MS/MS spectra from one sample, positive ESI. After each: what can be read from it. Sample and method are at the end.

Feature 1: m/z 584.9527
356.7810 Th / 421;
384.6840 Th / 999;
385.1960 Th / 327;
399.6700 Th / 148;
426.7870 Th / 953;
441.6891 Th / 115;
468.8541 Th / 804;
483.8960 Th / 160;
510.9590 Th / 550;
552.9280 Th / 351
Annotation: Reads as inorganic or metal-containing ion. Estimated probability 0.65. Retention time: 56.5 min.

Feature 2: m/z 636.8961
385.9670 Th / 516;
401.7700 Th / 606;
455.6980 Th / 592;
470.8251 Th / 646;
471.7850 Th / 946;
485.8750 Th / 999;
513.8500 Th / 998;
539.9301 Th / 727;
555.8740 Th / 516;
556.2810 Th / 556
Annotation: Reads as inorganic or metal-containing ion. Estimated probability 0.65. Retention time: 56.5 min.

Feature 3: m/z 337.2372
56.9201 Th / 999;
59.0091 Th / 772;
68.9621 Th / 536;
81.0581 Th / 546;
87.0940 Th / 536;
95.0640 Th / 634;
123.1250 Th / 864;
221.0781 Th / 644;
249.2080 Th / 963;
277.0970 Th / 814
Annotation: Ion formula probably C20H33O4+. Retention time: 56.5 min.

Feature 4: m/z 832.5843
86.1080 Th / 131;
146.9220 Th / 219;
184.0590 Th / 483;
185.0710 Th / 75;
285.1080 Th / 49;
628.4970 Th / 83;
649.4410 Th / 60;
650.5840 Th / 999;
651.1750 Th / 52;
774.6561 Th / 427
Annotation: Probably PC 38:4, C46H84NO8P, as [M+Na]+. Another ion of the same compound would help confirm this. Estimated probability 0.84. Retention time: 56.5 min.
Peak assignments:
  184.0590: C8H10NO4+

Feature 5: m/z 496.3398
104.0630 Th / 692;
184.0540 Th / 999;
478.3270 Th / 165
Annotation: Ion formula probably C24H51NO7P+. This scan alone may not settle the call. Retention time: 56.5 min.

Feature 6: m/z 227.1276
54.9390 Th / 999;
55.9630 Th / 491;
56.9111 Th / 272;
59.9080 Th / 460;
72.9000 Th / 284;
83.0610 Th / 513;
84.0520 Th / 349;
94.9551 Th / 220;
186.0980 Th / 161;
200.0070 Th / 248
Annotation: Ion formula C12H19O4+; adduct and structure open. This scan alone may not settle the call. Some main peaks are unassigned, so the spectrum may be mixed. Retention time: 56.5 min.

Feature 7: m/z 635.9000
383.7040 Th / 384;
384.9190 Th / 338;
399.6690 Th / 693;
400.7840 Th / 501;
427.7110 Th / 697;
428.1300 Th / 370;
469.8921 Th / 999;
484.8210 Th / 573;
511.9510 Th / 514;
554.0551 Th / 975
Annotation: Reads as inorganic or metal-containing ion. Estimated probability 0.65. Retention time: 56.5 min.

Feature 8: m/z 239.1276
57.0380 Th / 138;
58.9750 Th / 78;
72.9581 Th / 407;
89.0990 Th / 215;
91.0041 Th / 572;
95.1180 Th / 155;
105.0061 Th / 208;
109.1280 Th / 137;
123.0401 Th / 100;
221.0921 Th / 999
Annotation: Ion formula probably C13H19O4+. This scan alone may not settle the call. Some main peaks are unassigned, so the spectrum may be mixed. Retention time: 56.5 min.

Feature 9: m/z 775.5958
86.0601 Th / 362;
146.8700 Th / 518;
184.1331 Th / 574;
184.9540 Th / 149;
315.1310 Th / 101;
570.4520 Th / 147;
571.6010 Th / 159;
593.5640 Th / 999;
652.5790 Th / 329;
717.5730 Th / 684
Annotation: Probably PC 34:2, C42H80NO8P, as [M+NH4]+. Estimated probability 0.90. Retention time: 56.5 min.
Peak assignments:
  86.0601: C4H8NO+
  184.1331: C10H18NO2+
  315.1310: C10H24N2O7P+
  652.5790: C40H79NO3P+

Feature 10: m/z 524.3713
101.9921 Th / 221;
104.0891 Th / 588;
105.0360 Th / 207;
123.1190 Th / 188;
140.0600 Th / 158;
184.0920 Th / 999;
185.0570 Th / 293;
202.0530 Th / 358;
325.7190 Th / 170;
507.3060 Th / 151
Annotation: Ion formula probably C26H55NO7P+. Some main peaks are unassigned, so the spectrum may be mixed. Retention time: 56.5 min.

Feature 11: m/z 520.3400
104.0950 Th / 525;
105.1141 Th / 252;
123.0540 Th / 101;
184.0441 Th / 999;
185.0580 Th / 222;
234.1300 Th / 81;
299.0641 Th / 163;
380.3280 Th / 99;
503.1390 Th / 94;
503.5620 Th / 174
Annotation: Ion formula probably C26H51NO7P+. Retention time: 56.5 min.

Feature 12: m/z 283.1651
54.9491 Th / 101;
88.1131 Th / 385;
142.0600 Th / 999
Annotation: Ion formula probably C14H23N2O4+. This scan alone may not settle the call. Some main peaks are unassigned, so the spectrum may be mixed. Retention time: 56.5 min.

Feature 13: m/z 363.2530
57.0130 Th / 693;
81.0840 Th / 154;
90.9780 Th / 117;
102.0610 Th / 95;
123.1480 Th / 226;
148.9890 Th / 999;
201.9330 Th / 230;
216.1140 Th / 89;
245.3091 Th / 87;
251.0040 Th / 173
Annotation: Ion formula probably C22H35O4+. Some main peaks are unassigned, so the spectrum may be mixed. Retention time: 56.5 min.

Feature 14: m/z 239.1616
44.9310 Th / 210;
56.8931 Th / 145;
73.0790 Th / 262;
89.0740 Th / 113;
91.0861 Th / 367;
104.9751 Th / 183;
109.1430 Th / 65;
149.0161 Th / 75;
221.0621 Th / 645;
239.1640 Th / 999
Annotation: Unassigned. Retention time: 56.5 min.

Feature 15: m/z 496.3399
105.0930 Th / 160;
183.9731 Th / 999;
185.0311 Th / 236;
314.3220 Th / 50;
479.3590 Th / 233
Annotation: Ion formula probably C24H51NO7P+. Some main peaks are unassigned, so the spectrum may be mixed. Retention time: 56.5 min.

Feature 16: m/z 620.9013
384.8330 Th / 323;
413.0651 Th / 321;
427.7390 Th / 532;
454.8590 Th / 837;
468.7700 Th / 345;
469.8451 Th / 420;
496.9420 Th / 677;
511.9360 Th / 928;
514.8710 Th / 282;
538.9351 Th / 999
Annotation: Reads as inorganic or metal-containing ion. Estimated probability 0.65. Retention time: 56.5 min.

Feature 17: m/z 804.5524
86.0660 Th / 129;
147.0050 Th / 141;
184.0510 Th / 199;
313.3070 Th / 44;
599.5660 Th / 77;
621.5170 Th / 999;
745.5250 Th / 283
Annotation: Ion formula probably C44H80NNaO8P+. Another ion of the same compound would help confirm this. Retention time: 56.5 min.

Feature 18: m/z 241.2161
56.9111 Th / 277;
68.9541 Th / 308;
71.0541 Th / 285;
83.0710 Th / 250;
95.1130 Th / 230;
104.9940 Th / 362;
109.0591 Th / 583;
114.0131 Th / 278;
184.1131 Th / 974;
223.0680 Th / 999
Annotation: Ion formula probably C15H29O2+. Some main peaks are unassigned, so the spectrum may be mixed. Retention time: 56.5 min.

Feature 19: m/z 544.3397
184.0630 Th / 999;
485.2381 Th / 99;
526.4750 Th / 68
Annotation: Ion formula C28H51NO7P+; adduct and structure open. This scan alone may not settle the call. Retention time: 56.5 min.

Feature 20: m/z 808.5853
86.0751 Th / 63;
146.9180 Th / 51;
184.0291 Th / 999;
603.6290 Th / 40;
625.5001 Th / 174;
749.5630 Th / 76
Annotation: Ion formula probably C46H83NO8P+. Retention time: 56.5 min.

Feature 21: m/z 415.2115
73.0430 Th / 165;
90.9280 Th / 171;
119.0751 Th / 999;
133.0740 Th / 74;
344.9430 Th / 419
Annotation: Ion formula probably C24H31O6+. This scan alone may not settle the call. Some main peaks are unassigned, so the spectrum may be mixed. Retention time: 56.5 min.

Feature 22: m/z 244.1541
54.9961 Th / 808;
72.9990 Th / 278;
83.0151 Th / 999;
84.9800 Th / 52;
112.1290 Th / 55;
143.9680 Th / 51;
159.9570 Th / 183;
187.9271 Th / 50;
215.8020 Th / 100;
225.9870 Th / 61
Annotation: Ion formula C12H22NO4+; adduct and structure open. This scan alone may not settle the call. Some main peaks are unassigned, so the spectrum may be mixed. Retention time: 56.5 min.

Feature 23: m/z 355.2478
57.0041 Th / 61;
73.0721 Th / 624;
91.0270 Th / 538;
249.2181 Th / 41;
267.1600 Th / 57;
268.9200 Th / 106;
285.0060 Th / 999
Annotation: Reads as siloxane background ion. This scan alone may not settle the call. Estimated probability 0.93. Retention time: 56.5 min.

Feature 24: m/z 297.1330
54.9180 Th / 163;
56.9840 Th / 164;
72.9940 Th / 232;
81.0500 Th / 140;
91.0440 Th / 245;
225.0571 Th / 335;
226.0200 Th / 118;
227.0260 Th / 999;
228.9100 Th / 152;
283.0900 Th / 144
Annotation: Unassigned. Retention time: 56.5 min.

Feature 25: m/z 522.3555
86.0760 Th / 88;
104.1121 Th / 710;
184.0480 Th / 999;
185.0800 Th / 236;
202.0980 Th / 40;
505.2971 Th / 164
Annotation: Ion formula probably C26H53NO7P+. Class: Glycerophospholipids. Estimated probability 0.79. Retention time: 56.5 min.
Peak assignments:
  185.0800: C9H13O4+

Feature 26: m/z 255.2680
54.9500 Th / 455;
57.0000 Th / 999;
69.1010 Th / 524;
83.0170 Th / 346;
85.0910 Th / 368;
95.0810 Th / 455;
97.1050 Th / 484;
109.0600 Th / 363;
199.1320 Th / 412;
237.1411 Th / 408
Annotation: Not annotated. Retention time: 56.5 min.

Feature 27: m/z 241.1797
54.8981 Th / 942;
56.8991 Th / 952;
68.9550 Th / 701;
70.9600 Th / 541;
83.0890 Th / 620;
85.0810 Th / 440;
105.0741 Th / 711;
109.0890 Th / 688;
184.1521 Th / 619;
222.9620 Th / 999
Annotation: Ion formula probably C14H25O3+. This scan alone may not settle the call. Some main peaks are unassigned, so the spectrum may be mixed. Retention time: 56.5 min.

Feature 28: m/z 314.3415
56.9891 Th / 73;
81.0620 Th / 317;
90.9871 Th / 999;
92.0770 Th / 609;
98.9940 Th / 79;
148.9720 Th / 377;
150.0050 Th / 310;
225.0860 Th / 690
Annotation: Ion formula probably C20H44NO+. May be an in-source fragment. Some main peaks are unassigned, so the spectrum may be mixed. Retention time: 56.5 min.

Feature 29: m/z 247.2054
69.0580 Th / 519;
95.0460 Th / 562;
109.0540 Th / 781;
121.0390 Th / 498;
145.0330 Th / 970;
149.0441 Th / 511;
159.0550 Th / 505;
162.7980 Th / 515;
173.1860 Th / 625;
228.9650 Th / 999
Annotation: Not annotated. Retention time: 56.5 min.

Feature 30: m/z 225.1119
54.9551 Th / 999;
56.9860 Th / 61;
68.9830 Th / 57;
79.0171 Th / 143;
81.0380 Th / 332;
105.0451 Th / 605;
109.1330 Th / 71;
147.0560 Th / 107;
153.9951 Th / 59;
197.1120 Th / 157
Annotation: Ion formula C12H17O4+; adduct and structure open. This scan alone may not settle the call. Retention time: 56.6 min.

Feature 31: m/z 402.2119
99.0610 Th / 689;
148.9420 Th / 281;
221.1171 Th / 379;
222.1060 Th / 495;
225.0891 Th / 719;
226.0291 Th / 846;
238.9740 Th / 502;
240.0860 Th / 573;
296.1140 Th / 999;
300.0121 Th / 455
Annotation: Reads as siloxane background ion. This scan alone may not settle the call. Estimated probability 0.93. Retention time: 56.6 min.

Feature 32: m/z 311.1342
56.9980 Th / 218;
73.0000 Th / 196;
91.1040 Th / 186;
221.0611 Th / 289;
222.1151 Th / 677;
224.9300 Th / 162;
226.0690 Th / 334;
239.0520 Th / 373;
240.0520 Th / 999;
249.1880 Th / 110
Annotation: Reads as siloxane background ion. This scan alone may not settle the call. Estimated probability 0.93. Retention time: 56.6 min.

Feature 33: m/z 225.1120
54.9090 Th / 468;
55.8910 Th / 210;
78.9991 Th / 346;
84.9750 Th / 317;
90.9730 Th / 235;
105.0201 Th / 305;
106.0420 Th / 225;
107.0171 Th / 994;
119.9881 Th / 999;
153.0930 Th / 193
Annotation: Ion formula C12H17O4+; adduct and structure open. This scan alone may not settle the call. Some main peaks are unassigned, so the spectrum may be mixed. Retention time: 56.6 min.

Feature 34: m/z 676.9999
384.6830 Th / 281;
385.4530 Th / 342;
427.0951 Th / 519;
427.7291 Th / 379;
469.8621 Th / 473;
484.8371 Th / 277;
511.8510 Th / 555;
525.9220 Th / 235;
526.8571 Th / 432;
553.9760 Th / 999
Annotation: Reads as inorganic or metal-containing ion. Estimated probability 0.65. Retention time: 56.6 min.

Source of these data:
Species: Homo sapiens
Acquired on: Orbitrap Eclipse
Material: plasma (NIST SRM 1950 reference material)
Method: MS/MS in quadrupole linear ion trap
Data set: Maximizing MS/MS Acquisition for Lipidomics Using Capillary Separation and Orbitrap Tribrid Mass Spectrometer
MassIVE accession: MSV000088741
